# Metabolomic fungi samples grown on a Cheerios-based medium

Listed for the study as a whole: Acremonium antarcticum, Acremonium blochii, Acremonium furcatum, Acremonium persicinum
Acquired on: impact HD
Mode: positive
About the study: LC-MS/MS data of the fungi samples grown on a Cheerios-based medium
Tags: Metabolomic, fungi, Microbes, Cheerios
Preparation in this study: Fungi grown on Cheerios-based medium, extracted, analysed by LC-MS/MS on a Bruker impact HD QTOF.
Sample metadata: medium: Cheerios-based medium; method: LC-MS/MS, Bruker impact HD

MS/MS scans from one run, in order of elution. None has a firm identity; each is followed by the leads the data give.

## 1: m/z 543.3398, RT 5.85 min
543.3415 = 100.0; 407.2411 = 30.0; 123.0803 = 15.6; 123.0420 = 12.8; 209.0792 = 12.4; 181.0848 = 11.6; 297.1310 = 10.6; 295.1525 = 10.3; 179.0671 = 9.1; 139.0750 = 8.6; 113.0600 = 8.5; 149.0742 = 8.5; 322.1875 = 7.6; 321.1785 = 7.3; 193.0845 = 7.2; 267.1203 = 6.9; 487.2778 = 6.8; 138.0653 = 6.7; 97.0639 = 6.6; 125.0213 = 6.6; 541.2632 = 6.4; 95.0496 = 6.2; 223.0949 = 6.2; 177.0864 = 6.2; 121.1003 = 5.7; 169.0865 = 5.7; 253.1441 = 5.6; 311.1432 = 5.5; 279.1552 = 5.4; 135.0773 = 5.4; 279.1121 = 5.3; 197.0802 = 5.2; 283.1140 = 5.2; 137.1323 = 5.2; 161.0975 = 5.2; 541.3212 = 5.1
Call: Neutral losses: C4H8 to 487.2778. Low-mass fragments fit 138.0653 C6H8N3O+, 137.1323 C10H17+, 121.1003 C9H13+, 113.0600 C6H9O2+, 95.0496 C6H7O+.

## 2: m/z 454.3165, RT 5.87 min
250.1074 = 100.0; 149.0956 = 45.0 C10H13O+; 176.1066 = 39.6 C11H14NO+; 178.1224 = 37.8 C11H16NO+; 222.1123 = 35.1 C12H16NO3+; 204.1013 = 27.4 C12H14NO2+; 136.0755 = 21.8 C8H10NO+; 206.0812 = 15.0 C11H12NO3+; 251.1108 = 15.0; 151.1111 = 13.1 C10H15O+; 248.0918 = 9.7 C13H14NO4+; 194.1169 = 6.4 C11H16NO2+; 177.1091 = 6.2; 240.1238 = 5.6 C12H18NO4+; 107.0486 = 5.5 C7H7O+; 167.1065 = 5.5 C10H15O2+; 177.0921 = 5.4; 150.0992 = 5.4; 148.1112 = 5.4 C10H14N+; 232.0969 = 5.3 C13H14NO3+; 205.1055 = 5.0; 179.1257 = 4.9; 223.1133 = 4.0; 154.0849 = 3.8; 195.1024 = 3.8; 268.1180 = 3.6; 202.0856 = 3.0; 179.0699 = 2.7; 224.0926 = 2.4; 207.0846 = 2.2; 206.1165 = 2.1; 252.1149 = 2.1; 224.1269 = 1.9; 137.0791 = 1.9; 131.0849 = 1.8; 108.0803 = 1.5
Call: Ion formula probably C25H44NO6+. This ion alone may not settle the call. Confidence 0.62.

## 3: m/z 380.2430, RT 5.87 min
149.0953 = 100.0 C10H13O+; 204.1022 = 35.7 C12H14NO2+; 178.1233 = 34.6; 136.0752 = 34.1 C8H10NO+; 176.1075 = 32.4 C11H14NO+; 222.1123 = 25.3 C12H16NO3+; 250.1084 = 24.8; 206.0812 = 23.8 C11H12NO3+; 151.1115 = 23.6 C10H15O+; 107.0487 = 19.3 C7H7O+; 167.1063 = 14.1 C10H15O2+; 123.0801 = 13.7; 179.0703 = 11.3 C10H11O3+; 123.0402 = 10.8; 161.0595 = 10.6 C10H9O2+; 154.0868 = 10.3 C8H12NO2+; 107.0863 = 9.5; 133.0648 = 9.2 C9H9O+; 121.1007 = 9.0 C9H13+; 150.0958 = 8.9; 148.1088 = 8.7; 232.0999 = 8.1; 223.0955 = 8.0 C12H15O4+; 177.0895 = 7.7 C11H13O2+; 205.1068 = 7.2; 109.1005 = 7.0 C8H13+; 131.0853 = 6.9 C10H11+; 194.1187 = 6.6; 97.0646 = 6.0 C6H9O+; 209.0778 = 6.0; 159.0810 = 5.8 C11H11O+; 81.0690 = 5.7 C6H9+; 191.1789 = 5.4 C14H23+; 99.0419 = 5.3; 378.3155 = 5.1; 251.1165 = 5.0
Call: Likely formula C21H33NO5 ([M+H]+, ion C21H34NO5+). Confidence 0.81.

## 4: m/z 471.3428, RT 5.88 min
250.1076 = 100.0 C13H16NO4+; 248.0913 = 27.2 C13H14NO4+; 178.1228 = 26.4 C11H16NO+; 176.1071 = 22.7 C11H14NO+; 222.1128 = 22.2 C12H16NO3+; 149.0960 = 21.5 C10H13O+; 206.0808 = 19.7 C11H12NO3+; 204.1028 = 15.7; 251.1111 = 14.4; 418.2193 = 12.9; 151.1113 = 8.9 C10H15O+; 136.0756 = 7.5 C8H10NO+; 249.1000 = 7.0; 223.1156 = 6.0; 202.0863 = 5.3 C12H12NO2+; 179.0708 = 5.1 C10H11O3+; 305.1670 = 4.3; 139.0756 = 4.1 C8H11O2+; 220.0956 = 4.0 C12H14NO3+; 268.1172 = 3.9; 137.0939 = 3.9; 179.1287 = 3.6; 123.0420 = 3.6; 209.0771 = 3.6; 224.0914 = 3.3; 123.0801 = 3.3; 240.1239 = 3.2; 400.2071 = 3.1; 177.1083 = 3.1; 269.1334 = 3.1; 178.0964 = 3.0; 161.0627 = 2.9; 97.0637 = 2.8; 177.0934 = 2.8; 194.1209 = 2.7; 123.1146 = 2.7
Call: Ion formula probably C25H47N2O6+. This ion alone may not settle the call. Confidence 0.53.

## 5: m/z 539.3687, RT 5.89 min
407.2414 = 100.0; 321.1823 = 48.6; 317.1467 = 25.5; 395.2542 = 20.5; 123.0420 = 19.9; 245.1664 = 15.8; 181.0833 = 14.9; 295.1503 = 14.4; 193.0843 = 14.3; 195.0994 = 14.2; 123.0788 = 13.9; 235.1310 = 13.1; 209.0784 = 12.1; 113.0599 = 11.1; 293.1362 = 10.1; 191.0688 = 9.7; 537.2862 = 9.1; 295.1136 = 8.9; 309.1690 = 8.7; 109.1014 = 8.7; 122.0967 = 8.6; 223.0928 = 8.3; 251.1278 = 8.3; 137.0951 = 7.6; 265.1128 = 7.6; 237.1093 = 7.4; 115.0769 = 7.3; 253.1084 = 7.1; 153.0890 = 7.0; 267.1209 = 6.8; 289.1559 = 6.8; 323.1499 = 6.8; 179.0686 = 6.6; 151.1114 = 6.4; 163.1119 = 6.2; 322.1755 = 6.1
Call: Low-mass fragments fit 163.1119 C11H15O+, 122.0967 C8H12N+, 113.0599 C6H9O2+, 109.1014 C8H13+.

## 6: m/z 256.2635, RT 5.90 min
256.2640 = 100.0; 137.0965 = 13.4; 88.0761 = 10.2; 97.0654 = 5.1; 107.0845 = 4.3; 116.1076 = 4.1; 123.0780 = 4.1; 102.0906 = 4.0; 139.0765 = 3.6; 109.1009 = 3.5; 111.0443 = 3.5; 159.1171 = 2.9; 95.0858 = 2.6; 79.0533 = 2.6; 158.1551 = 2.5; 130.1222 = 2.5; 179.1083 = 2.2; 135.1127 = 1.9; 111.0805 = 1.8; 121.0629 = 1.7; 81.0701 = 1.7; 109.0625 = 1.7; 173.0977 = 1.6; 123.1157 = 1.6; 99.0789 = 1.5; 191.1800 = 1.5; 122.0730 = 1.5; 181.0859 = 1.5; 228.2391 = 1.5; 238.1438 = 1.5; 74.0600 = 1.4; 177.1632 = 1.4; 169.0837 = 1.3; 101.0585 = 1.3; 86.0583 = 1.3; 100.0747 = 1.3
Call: Likely formula C16H33NO ([M+H]+, ion C16H34NO+).

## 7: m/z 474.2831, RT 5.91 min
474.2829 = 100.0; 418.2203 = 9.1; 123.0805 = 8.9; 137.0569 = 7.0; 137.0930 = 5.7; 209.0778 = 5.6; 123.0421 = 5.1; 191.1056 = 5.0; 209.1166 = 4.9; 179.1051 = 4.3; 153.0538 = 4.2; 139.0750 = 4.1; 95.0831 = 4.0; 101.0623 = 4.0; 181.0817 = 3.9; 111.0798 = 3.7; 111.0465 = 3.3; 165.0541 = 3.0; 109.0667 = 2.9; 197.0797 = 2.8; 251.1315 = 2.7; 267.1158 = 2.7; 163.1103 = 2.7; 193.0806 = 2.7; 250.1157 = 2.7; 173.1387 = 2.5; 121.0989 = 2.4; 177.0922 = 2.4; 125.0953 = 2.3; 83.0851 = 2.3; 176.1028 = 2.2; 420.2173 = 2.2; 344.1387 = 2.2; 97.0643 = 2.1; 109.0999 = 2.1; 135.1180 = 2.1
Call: Neutral losses: C4H8 to 418.2203. Low-mass fragments fit 173.1387 C7H17N4O+, 83.0851 C6H11+.

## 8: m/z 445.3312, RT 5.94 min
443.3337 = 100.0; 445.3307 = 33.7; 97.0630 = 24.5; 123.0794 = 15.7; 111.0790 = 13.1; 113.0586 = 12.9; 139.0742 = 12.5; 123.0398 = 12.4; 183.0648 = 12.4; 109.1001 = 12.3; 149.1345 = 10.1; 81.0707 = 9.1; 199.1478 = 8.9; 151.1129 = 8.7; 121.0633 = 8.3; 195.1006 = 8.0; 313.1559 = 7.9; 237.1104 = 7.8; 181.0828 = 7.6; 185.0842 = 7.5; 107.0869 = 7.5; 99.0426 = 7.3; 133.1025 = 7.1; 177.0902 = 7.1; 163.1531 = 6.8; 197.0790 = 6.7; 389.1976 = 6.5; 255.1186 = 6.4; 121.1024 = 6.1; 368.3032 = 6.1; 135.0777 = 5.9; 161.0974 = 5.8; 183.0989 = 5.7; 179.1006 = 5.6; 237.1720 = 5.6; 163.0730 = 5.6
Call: Ion formula probably C28H45O4+. This scan alone may not settle the call. Much of the strong signal is not assigned to this ion.

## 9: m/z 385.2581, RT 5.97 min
109.0643 = 100.0 C7H9O+; 181.0492 = 99.0 C9H9O4+; 153.0541 = 39.9 C8H9O3+; 255.1212 = 38.9 C13H19O5+; 123.0411 = 37.5; 97.0649 = 34.3 C6H9O+; 182.0535 = 19.1; 183.0631 = 16.5; 125.0607 = 16.3; 137.0551 = 16.1; 181.0826 = 15.3; 123.0786 = 13.6; 121.1000 = 11.9 C9H13+; 81.0700 = 11.8 C6H9+; 109.1018 = 11.8 C8H13+; 107.0849 = 11.8 C8H11+; 121.0625 = 10.7; 111.0793 = 10.7 C7H11O+; 113.0597 = 10.7 C6H9O2+; 237.1093 = 10.3; 107.0501 = 10.0; 123.1166 = 9.8 C9H15+; 179.0692 = 9.7 C10H11O3+; 142.1222 = 9.6; 99.0463 = 9.5; 135.0446 = 9.2 C8H7O2+; 269.1393 = 8.4 C14H21O5+; 147.1190 = 8.2; 309.1318 = 8.1; 383.1991 = 7.7; 79.0532 = 7.4 C6H7+; 83.0857 = 7.2 C6H11+; 110.0671 = 7.0; 177.0887 = 6.9; 165.0500 = 6.8; 256.1234 = 6.8
Call: Likely formula C21H36O6 ([M+H]+, ion C21H37O6+). Confidence 0.90.
Candidates for C21H36O6 [M+H]+, with the chance of each: tributyl cyclohexane-1,2,3-tricarboxylate, CCCCOC(=O)C1CCCC(C(=O)OCCCC)C1C(=O)OCCCC 0.11 | tributyl cyclohexane-1,2,4-tricarboxylate, CCCCOC(=O)C1CCC(C(=O)OCCCC)C(C(=O)OCCCC)C1 0.07 | tributyl cyclohexane-1,3,5-tricarboxylate, CCCCOC(=O)C1CC(C(=O)OCCCC)CC(C(=O)OCCCC)C1 0.04 | tris(2-methylpropyl) cyclohexane-1,2,3-tricarboxylate, CC(C)COC(=O)C1CCCC(C(=O)OCC(C)C)C1C(=O)OCC(C)C 0.03 | none of these 0.75

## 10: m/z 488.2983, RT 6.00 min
488.2981 = 100.0 C26H43NNaO6+ (precursor); 264.1239 = 25.7 C14H18NO4+; 434.2550 = 22.5; 432.2372 = 17.8; 190.1225 = 14.2 C12H16NO+; 209.0774 = 13.8 C9H14NaO4+; 139.0762 = 12.5; 265.1258 = 12.3; 181.0835 = 9.6 C8H14NaO3+; 97.0639 = 9.2 C6H9O+; 197.0809 = 9.0 C10H13O4+; 151.0756 = 7.8 C9H11O2+; 192.1416 = 7.7; 297.1428 = 7.0; 431.3488 = 7.0; 241.0874 = 7.0; 161.1339 = 6.9; 123.0822 = 6.9; 433.2398 = 6.6; 137.1322 = 6.4 C10H17+; 435.2545 = 6.4; 169.0997 = 6.3; 163.1111 = 6.2 C11H15O+; 236.1265 = 6.1; 150.0942 = 6.0; 213.0907 = 5.8 C14H13O2+; 193.0849 = 5.7 C11H13O3+; 111.0780 = 5.6 C5H12NaO+; 109.1006 = 5.6 C8H13+; 295.1532 = 5.6 C16H23O5+; 287.1656 = 5.4; 107.0843 = 5.4 C8H11+; 183.0665 = 5.3 C12H9NO+•; 315.1608 = 5.2; 356.2244 = 5.1; 219.1754 = 4.8
Call: Ion formula probably C26H43NNaO6+. This scan alone may not settle the call. Confidence 0.84.

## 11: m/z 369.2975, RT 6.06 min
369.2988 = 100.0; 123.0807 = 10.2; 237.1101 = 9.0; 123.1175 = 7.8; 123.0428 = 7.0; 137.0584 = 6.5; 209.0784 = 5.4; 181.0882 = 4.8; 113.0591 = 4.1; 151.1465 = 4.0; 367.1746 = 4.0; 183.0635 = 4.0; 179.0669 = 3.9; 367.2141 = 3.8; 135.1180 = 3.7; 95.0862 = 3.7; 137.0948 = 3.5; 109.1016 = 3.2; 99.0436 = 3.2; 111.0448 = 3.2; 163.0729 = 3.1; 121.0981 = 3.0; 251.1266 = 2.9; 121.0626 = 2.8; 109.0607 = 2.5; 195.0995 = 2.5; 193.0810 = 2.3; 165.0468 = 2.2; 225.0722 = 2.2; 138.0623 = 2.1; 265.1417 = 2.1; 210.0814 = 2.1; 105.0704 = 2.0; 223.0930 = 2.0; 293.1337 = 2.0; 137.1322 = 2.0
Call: Low-mass fragments fit 137.1322 C10H17+, 109.1016 C8H13+, 105.0704 C8H9+, 95.0862 C7H11+.

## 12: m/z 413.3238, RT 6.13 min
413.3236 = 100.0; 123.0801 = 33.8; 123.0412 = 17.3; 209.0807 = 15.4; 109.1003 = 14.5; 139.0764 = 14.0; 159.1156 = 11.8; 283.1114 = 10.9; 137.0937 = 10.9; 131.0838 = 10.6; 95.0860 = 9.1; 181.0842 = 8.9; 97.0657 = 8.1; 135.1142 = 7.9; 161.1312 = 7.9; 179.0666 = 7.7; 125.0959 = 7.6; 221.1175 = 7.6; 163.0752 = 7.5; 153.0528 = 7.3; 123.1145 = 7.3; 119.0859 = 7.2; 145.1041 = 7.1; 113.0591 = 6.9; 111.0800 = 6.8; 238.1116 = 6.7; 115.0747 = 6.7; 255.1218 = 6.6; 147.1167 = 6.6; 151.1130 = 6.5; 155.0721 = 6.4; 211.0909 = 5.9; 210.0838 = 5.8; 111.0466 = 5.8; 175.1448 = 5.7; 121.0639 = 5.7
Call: Low-mass fragments fit 161.1312 C12H17+, 159.1156 C12H15+, 147.1167 C11H15+, 125.0959 C8H13O+, 119.0859 C9H11+, 109.1003 C8H13+, 95.0860 C7H11+.

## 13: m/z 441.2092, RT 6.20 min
109.1016 = 100.0 C8H13+; 123.1158 = 98.8 C9H15+; 123.0412 = 63.9; 181.0871 = 57.7; 123.0826 = 54.4; 251.1243 = 51.4 C12H20NaO4+; 137.0585 = 47.1; 197.0777 = 46.4 C8H14NaO4+; 121.0612 = 44.3 C6H10NaO+; 209.0784 = 43.8 C9H14NaO4+; 221.1118 = 42.6; 193.0869 = 40.4; 237.1088 = 40.1 C11H18NaO4+; 439.2278 = 39.6; 113.0593 = 38.3 C6H9O2+; 95.0853 = 36.8 C7H11+; 195.0962 = 32.9; 165.0494 = 32.8; 239.1264 = 32.3 C13H19O4+; 177.0885 = 32.0 C9H14NaO2+; 267.1152 = 31.6; 147.1185 = 31.3; 255.1201 = 31.3 C11H20NaO5+; 163.0730 = 30.6 C8H12NaO2+; 111.0781 = 30.3 C5H12NaO+; 223.0954 = 30.1 C12H15O4+; 151.1481 = 26.8 C11H19+; 311.1464 = 25.8; 237.1487 = 25.6 C14H21O3+; 183.0637 = 25.3 C9H11O4+; 121.1006 = 24.8 C9H13+; 122.0971 = 24.3; 69.0691 = 24.1 C5H9+; 438.4083 = 23.3; 149.1325 = 22.3 C11H17+; 153.0554 = 22.3
Call: Likely formula C20H34O9 ([M+Na]+, ion C20H34NaO9+). This scan alone may not settle the call. Confidence 0.80.

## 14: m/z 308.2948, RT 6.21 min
72.0446 = 100.0 C3H6NO+; 308.2961 = 64.2 C20H38NO+ (precursor); 128.1067 = 47.8 C7H14NO+; 114.0911 = 41.2 C6H12NO+; 142.1224 = 30.5 C8H16NO+; 81.0695 = 24.2 C6H9+; 156.1385 = 19.4 C9H18NO+; 170.1533 = 18.6 C10H20NO+; 198.1855 = 17.6 C12H24NO+; 100.0749 = 17.4 C5H10NO+; 95.0852 = 16.1 C7H11+; 83.0853 = 15.9 C6H11+; 184.1681 = 15.5 C11H22NO+; 133.1030 = 12.1; 182.1571 = 11.2; 79.0533 = 11.2 C6H7+; 168.1387 = 10.8 C10H18NO+; 251.1233 = 10.4; 226.2154 = 10.3 C14H28NO+ (loss of C6H10); 240.2331 = 10.3; 212.1997 = 9.6 C13H26NO+ (loss of C7H12); 137.0947 = 9.0; 121.1015 = 8.3 C9H13+; 251.0898 = 8.0; 107.0849 = 7.7 C8H11+; 111.0803 = 7.7 C7H11O+; 67.0556 = 7.4; 111.0445 = 7.1; 123.1156 = 7.0 C9H15+; 109.0628 = 7.0; 109.1009 = 7.0 C8H13+; 154.1226 = 7.0 C9H16NO+; 69.0687 = 6.4 C5H9+; 97.0641 = 6.3 C6H9O+; 137.1315 = 6.2 C10H17+; 143.1264 = 6.1
Call: Tentatively the lipid FA 18:2 amide of dimethylamine (C20H37NO, [M+H]+). Confidence 0.58.

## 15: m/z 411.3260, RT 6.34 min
173.0953 = 100.0 C12H13O+; 191.1073 = 97.9 C12H15O2+; 175.1117 = 22.5 C12H15O+; 393.3167 = 17.7; 192.1098 = 15.3; 174.0979 = 14.2; 123.0397 = 12.4; 223.0957 = 12.2; 109.1000 = 10.9 C8H13+; 95.0842 = 9.9; 213.1276 = 9.7 C15H17O+; 209.0773 = 9.5; 145.0996 = 9.4; 411.3289 = 9.0 C28H43O2+ (precursor); 121.1012 = 8.1 C9H13+; 97.0655 = 6.8 C6H9O+; 123.1161 = 6.5 C9H15+; 215.1445 = 6.1; 195.1012 = 5.7; 105.0710 = 5.6; 137.1312 = 5.6 C10H17+; 205.1204 = 5.5; 231.1383 = 5.3 C15H19O2+; 107.0844 = 5.2 C8H11+; 151.1467 = 5.2; 193.0820 = 5.1; 137.0962 = 4.9 C9H13O+; 161.0973 = 4.9; 123.0801 = 4.8; 179.0676 = 4.8; 185.1304 = 4.8; 189.1248 = 4.7; 147.0804 = 4.6 C10H11O+; 189.0891 = 4.5; 158.0743 = 4.3; 351.1790 = 4.3
Call: Likely formula C28H42O2 ([M+H]+, ion C28H43O2+). Confidence 0.80.
Candidates, with the chance of each: C=C(CCC(C)C1CCC2C3=C(CCC21C)C1(C)CCC(O)CC1=CC3=O)C(C)C as [M+H]+ (in silico) 0.13 | Ergosterol peroxide, CC(C)C(C)C=CC(C)C1CCC2C1(C)CCC1C23C=CC2(CC(O)CCC12C)OO3 as [M+H-H2O]+ 0.07 | none of these 0.80

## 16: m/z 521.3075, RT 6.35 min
521.3090 = 100.0 C27H46NaO8+ (precursor); 309.2787 = 68.6 C20H37O2+; 181.0841 = 44.5 C8H14NaO3+; 137.0586 = 42.2; 123.0418 = 39.0; 123.1187 = 38.7; 122.0942 = 34.5; 518.3652 = 32.6; 279.1213 = 26.8 C15H19O5+; 193.0818 = 26.3; 121.1008 = 25.9 C9H13+; 137.0954 = 25.6 C9H13O+; 163.1079 = 22.7; 519.4824 = 22.4; 293.1394 = 21.5 C16H21O5+; 195.0969 = 21.0; 99.0449 = 20.8; 237.1108 = 20.8 C13H17O4+; 107.0863 = 20.5; 235.1283 = 19.6; 519.2968 = 18.7; 109.0652 = 18.3 C7H9O+; 519.3482 = 18.3; 169.0905 = 17.3; 177.0887 = 17.3 C9H14NaO2+; 335.1870 = 17.1; 123.0785 = 17.0; 209.0760 = 16.6; 319.1498 = 16.2 C16H24NaO5+; 313.1628 = 16.0; 109.1016 = 15.8 C8H13+; 277.1759 = 15.8 C15H26NaO3+; 124.0436 = 15.6; 519.2642 = 15.5; 135.1164 = 15.3 C10H15+; 310.2824 = 15.0
Call: Likely formula C27H46O8 ([M+Na]+, ion C27H46NaO8+). This scan alone may not settle the call. Confidence 0.77.
